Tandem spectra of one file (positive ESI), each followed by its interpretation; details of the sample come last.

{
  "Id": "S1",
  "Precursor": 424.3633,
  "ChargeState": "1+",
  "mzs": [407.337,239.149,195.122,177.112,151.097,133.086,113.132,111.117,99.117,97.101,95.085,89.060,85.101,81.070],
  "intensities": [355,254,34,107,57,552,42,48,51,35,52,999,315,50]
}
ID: Likely Laureth-5, CCCCCCCCCCCCOCCOCCOCCOCCOCCO or a close isomer (C22H46O6, [M+NH4]+). Class: Organooxygen compounds. Retention 376 s.
Chance of each structure for C22H46O6 [M+NH4]+: Laureth-5, CCCCCCCCCCCCOCCOCCOCCOCCOCCO, p=81% | none of these, p=19%
Peak formulas, by exact mass: 81.070 C6H9+ | 85.101 C6H13+ | 95.085 C7H11+ | 99.117 C7H15+ | 111.117 C8H15+ | 113.132 C8H17+ | 151.097 C6H15O4+ | 239.149 C10H23O6+ | 407.337 C22H47O6+ (loss of NH3)

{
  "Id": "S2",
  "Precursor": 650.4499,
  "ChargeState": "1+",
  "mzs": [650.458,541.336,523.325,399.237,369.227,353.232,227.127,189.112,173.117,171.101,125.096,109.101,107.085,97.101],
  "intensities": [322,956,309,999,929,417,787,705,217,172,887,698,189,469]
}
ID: By mass alone: 173.117 C9H17O3+, 171.101 C9H15O3+, 125.096 C8H13O+, 109.101 C8H13+, 107.085 C8H11+, 97.101 C7H13+. Formula: undetermined. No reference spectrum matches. Retention 377 s.

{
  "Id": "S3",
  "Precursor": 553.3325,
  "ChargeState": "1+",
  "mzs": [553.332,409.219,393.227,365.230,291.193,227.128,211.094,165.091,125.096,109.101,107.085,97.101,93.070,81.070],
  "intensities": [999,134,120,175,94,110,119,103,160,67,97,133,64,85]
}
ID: Ion formula probably C28H50NaO9+. Retention 377 s.
Peak formulas, by exact mass: 81.070 C6H9+ | 93.070 C7H9+ | 97.101 C7H13+ | 107.085 C8H11+ | 109.101 C8H13+ | 125.096 C8H13O+ | 165.091 C10H13O2+ | 211.094 C9H16NaO4+ | 227.128 C12H19O4+ | 291.193 C16H28NaO3+ | 365.230 C19H34NaO5+ | 409.219 C20H34NaO7+ | 553.332 C28H50NaO9+ (precursor)

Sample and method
Source given for the study: Homo sapiens
Acquired on: Q Exactive
Preparation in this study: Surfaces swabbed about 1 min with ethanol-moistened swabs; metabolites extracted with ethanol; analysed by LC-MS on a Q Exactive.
This injection: setting: house; material: surface swab; extract: ethanol
Dataset: Homechem LCMS data
Tags: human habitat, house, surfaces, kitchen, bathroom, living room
